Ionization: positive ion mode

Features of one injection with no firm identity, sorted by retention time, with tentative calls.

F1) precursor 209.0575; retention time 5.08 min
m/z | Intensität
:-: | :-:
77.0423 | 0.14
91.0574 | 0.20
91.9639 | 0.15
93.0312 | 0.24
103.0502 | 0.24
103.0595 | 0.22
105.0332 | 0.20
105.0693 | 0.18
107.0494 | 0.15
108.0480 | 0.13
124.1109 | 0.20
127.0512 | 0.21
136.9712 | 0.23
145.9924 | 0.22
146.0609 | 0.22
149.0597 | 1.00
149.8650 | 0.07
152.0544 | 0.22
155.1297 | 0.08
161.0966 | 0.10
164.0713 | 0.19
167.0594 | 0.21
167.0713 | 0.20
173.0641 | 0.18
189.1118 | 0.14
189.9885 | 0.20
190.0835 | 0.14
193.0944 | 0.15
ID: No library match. Formula candidates: C9H9N2O4+ (48% of fragment height).

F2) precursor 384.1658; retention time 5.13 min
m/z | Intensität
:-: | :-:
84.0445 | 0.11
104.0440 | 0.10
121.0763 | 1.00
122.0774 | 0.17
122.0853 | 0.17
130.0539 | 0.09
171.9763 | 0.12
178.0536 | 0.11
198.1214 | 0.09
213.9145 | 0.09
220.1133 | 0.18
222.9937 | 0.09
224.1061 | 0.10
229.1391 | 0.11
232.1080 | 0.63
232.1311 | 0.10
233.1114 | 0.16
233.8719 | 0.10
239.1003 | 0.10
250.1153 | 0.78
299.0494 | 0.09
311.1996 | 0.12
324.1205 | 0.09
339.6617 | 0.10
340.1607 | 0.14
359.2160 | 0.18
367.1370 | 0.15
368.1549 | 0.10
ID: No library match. No formula scored well. Losses from the precursor: NH3 to 367.1370.

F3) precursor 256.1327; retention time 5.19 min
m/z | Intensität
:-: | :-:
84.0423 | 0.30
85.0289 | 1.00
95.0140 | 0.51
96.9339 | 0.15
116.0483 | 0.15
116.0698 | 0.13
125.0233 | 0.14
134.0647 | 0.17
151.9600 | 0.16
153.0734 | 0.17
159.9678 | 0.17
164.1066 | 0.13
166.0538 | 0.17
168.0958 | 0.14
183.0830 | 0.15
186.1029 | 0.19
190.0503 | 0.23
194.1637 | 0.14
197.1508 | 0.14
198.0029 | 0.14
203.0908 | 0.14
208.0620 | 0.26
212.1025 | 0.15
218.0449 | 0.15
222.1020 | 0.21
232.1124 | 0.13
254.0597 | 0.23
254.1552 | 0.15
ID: Tentative composition C16H18NO2+. This scan alone may not settle the call. Some main peaks are unassigned, so the spectrum may be mixed.

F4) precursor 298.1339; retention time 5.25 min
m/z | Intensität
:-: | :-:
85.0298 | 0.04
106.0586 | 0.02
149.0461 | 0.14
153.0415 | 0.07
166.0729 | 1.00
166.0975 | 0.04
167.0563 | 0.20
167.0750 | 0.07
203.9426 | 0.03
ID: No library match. Formula candidates: C11H24NO6S+ (78% of fragment height); C14H20NO6+ (81% of fragment height).

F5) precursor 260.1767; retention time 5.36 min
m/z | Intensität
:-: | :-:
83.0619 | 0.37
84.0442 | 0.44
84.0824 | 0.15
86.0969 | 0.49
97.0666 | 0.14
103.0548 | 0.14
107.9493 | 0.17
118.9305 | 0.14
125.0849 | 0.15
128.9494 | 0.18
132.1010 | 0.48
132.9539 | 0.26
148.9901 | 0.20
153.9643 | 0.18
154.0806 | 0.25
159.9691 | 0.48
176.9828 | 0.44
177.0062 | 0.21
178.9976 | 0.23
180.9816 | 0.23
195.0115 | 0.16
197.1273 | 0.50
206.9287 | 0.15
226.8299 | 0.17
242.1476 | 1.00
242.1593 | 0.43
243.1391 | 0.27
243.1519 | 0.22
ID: Tentative composition C15H22N3O+. Some main peaks are unassigned, so the spectrum may be mixed.

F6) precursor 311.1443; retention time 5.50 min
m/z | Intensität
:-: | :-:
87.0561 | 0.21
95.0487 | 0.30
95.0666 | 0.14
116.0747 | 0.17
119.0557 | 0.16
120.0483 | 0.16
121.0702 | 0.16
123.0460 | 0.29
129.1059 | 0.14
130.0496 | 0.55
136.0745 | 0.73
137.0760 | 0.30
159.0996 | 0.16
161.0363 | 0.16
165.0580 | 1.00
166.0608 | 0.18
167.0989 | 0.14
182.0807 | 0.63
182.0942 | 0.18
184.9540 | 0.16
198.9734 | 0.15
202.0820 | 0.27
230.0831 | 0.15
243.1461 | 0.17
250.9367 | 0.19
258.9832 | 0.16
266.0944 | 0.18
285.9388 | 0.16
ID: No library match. No formula scored well. By mass alone: 87.0561 C3H7N2O+.

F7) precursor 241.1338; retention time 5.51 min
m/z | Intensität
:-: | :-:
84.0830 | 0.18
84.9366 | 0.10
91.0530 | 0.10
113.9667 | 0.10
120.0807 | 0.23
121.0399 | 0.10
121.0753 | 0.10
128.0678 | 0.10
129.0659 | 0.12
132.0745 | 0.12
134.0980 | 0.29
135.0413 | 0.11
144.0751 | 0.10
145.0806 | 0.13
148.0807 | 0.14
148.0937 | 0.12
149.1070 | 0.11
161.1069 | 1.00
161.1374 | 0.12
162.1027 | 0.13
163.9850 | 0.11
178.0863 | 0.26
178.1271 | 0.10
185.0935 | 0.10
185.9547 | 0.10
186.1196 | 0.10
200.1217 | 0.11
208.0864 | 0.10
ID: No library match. Formula candidates: C15H17N2O+ (42% of fragment height). By mass alone: 144.0751 C5H10N3O2+.

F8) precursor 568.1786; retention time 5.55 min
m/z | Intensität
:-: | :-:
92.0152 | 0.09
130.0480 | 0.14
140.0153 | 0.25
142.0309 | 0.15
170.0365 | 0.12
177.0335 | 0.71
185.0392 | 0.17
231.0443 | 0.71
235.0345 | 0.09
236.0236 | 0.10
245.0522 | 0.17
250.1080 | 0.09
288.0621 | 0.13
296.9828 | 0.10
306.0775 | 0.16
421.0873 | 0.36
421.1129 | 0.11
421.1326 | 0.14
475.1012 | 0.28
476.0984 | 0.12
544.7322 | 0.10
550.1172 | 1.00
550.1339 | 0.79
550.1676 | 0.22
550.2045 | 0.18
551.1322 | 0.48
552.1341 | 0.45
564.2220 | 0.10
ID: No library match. No formula scored well. Losses from the precursor: H2O to 550.1676.

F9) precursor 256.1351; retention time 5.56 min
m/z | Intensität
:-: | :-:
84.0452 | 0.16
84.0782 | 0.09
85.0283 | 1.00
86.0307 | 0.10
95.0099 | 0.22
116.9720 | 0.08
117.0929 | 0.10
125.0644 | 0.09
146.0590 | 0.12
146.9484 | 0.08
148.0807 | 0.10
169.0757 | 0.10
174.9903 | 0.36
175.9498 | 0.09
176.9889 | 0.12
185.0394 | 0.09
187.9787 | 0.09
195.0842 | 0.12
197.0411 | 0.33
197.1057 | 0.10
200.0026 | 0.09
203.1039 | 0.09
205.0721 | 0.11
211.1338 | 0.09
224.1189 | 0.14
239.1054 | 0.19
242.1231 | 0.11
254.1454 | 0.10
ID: Tentative composition C16H18NO2+.

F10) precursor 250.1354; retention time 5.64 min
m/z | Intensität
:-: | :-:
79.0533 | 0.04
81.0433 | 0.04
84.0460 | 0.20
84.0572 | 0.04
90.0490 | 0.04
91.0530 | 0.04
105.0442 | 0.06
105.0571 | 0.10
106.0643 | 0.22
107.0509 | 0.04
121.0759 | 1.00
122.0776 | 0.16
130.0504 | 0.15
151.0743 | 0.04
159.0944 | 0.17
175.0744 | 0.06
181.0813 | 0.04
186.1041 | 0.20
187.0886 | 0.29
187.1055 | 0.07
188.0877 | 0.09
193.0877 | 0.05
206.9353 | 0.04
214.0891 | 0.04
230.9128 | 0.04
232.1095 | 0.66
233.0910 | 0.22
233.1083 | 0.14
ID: Tentative composition C16H16N3+. This scan alone may not settle the call. Some main peaks are unassigned, so the spectrum may be mixed.

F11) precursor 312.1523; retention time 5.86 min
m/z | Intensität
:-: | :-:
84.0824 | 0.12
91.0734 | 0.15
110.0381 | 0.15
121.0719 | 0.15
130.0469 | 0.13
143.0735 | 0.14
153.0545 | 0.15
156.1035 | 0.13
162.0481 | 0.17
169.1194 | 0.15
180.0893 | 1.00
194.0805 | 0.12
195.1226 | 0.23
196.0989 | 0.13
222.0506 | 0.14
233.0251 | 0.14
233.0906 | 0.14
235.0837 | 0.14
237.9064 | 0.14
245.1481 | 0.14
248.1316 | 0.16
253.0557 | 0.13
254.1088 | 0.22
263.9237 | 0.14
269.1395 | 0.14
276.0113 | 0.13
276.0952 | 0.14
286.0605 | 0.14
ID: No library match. No formula scored well. Losses from the precursor: CH2O2 + H2O to 248.1316. By mass alone: 84.0824 C5H10N+.

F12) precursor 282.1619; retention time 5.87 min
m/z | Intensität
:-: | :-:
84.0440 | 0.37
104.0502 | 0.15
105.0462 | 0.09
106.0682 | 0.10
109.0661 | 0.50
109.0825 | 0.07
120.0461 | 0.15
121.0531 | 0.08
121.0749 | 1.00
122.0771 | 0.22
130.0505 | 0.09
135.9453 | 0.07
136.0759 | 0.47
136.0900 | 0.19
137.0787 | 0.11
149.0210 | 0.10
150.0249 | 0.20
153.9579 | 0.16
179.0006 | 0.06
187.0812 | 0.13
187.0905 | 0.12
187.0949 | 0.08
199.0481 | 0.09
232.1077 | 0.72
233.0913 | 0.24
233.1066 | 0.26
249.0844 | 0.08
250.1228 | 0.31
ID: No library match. No formula scored well.

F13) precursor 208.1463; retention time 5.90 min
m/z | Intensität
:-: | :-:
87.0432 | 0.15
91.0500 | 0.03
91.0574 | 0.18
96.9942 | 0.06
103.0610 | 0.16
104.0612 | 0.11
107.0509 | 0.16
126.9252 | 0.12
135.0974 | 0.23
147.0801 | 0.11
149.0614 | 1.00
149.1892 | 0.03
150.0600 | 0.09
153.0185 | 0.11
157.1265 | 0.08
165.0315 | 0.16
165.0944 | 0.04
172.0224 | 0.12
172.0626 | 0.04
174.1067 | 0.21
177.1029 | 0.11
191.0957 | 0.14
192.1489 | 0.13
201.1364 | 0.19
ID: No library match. No formula scored well. Losses from the precursor: CH5N to 177.1029.

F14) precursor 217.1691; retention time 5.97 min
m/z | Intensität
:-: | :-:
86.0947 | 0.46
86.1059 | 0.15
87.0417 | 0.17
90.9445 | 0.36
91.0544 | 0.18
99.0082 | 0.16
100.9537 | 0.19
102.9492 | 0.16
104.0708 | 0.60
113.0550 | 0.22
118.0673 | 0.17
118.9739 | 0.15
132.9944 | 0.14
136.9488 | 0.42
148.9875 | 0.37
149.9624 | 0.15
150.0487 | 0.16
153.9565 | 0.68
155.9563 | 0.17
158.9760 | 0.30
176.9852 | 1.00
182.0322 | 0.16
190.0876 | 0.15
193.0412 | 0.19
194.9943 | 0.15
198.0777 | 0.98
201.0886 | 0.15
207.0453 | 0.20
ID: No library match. No formula scored well. By mass alone: 86.0947 C5H12N+. Commonly read as 86.0947 (leucine or isoleucine immonium), though other structures fit.

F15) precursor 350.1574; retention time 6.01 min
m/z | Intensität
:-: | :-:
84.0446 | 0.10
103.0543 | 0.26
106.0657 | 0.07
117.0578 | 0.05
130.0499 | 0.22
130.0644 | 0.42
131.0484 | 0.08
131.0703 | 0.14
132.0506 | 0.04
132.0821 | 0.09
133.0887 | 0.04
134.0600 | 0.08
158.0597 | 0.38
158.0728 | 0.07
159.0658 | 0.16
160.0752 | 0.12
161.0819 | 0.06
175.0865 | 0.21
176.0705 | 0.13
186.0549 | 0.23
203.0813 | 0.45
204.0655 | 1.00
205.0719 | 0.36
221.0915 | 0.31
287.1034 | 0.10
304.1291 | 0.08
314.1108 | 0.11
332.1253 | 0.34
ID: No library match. Formula candidates: C14H28N3O3S2+ (100% of fragment height). Top candidate: [M+H]+ of C14H27N3O3S2. Assuming C14H28N3O3S2+: fragments: 205.0719 C9H17OS2+, 186.0549 C11H8NO2+, 176.0705 C10H10NO2+, 175.0865 C10H11N2O+, 160.0752 C10H10NO+, 158.0597 C10H8NO+, 134.0600 C8H8NO+, 132.0821 C9H10N+, 131.0484 C9H7O+, 130.0644 C9H8N+, 130.0499 C5H8NO3+, 106.0657 C7H8N+, 103.0543 C8H7+, 84.0446 C4H6NO+.

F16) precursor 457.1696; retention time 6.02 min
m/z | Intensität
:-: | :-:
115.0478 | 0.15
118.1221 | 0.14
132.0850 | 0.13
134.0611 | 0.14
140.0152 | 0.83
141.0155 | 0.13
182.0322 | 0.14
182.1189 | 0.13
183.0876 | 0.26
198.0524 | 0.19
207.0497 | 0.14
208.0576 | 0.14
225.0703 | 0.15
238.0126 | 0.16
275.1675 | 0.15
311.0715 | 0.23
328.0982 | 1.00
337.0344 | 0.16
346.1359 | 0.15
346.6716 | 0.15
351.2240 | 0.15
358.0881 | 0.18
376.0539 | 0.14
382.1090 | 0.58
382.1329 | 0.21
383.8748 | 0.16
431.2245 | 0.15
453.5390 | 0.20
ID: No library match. No formula scored well. Losses from the precursor: C2H5NO2 to 382.1329. By mass alone: 118.1221 C6H16NO+.

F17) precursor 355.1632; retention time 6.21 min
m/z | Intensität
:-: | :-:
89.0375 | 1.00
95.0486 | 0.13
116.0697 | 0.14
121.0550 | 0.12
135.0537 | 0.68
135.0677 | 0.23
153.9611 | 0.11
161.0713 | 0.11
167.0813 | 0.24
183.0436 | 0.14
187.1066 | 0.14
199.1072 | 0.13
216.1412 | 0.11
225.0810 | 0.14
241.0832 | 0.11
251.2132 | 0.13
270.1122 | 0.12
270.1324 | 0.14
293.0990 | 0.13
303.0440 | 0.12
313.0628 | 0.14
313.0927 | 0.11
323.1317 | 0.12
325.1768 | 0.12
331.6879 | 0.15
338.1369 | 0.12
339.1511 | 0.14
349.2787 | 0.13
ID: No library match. Formula candidates: C15H23N4O6+ (71% of fragment height). Losses from the precursor: NH3 to 338.1369, CH4O to 323.1317. By mass alone: 116.0697 C5H10NO2+.

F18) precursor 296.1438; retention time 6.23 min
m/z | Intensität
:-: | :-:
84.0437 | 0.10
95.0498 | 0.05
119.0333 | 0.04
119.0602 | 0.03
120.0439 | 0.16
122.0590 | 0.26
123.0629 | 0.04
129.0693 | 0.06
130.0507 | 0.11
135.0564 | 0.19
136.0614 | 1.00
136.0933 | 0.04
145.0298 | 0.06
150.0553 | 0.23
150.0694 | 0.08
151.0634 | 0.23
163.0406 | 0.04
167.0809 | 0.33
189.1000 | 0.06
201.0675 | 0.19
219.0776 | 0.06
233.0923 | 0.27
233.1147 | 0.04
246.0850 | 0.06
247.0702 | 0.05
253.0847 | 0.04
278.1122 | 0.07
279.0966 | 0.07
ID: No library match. Formula candidates: C17H18N3O2+ (83% of fragment height).

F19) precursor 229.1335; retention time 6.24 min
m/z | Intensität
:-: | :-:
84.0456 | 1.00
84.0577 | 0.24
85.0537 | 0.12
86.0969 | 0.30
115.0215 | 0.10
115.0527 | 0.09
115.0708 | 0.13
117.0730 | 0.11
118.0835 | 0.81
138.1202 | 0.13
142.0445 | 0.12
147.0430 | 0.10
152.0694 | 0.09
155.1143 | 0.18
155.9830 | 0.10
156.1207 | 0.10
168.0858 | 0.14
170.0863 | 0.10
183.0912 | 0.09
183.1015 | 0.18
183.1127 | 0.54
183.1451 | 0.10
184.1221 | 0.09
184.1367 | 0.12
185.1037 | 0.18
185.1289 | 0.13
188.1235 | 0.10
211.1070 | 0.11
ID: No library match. No formula scored well. By mass alone: 86.0969 C5H12N+, 84.0456 C4H6NO+. Commonly read as 86.0969 (leucine or isoleucine immonium), 84.0456 (glutamate or glutamine fragment), though other structures fit.
